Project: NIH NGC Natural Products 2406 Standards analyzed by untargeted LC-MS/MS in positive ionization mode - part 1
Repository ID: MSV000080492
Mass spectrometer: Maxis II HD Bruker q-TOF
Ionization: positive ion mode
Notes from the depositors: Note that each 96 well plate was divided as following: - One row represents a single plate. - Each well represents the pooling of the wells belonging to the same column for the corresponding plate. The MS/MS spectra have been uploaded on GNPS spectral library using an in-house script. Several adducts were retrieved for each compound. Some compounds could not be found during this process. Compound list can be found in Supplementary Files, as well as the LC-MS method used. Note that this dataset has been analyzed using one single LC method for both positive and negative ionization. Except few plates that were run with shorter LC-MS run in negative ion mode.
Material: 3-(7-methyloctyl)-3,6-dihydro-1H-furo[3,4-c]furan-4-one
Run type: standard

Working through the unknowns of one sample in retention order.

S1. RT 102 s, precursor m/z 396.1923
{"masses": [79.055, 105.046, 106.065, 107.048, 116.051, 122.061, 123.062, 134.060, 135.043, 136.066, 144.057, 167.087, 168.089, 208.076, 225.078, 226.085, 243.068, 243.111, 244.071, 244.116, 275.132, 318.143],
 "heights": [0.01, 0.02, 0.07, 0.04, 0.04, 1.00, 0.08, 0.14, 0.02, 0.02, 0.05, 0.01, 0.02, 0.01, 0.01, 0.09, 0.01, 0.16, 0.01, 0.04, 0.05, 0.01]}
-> Tentative composition C22H26N3O4+.

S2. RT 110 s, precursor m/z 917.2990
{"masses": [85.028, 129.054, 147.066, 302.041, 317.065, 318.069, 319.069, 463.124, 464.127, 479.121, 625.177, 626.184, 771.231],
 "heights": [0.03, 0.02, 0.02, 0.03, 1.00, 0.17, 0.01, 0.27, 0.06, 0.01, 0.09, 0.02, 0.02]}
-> Tentatively COc1cc(-c2oc3cc(OC4OC(C)C(O)C(O)C4O)cc(O)c3c(=O)c2OC2OC(COC3OC(C)C(O)C(O)C3O)C(O)C(O)C2OC2OC(C)C(O)C(O)C2O)ccc1O or a related isomer (C40H52O24, [M+H]+). Class: Flavonoids.

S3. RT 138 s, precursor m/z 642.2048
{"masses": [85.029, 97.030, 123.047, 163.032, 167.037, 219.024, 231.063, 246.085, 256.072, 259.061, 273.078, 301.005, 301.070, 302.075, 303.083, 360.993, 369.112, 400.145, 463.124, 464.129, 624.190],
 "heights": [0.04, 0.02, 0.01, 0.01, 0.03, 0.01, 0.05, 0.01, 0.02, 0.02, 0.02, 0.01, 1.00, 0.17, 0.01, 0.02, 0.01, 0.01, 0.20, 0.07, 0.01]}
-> C28H36NO16+; most likely C28H32O16 as [M+NH4]+. No structure assigned.
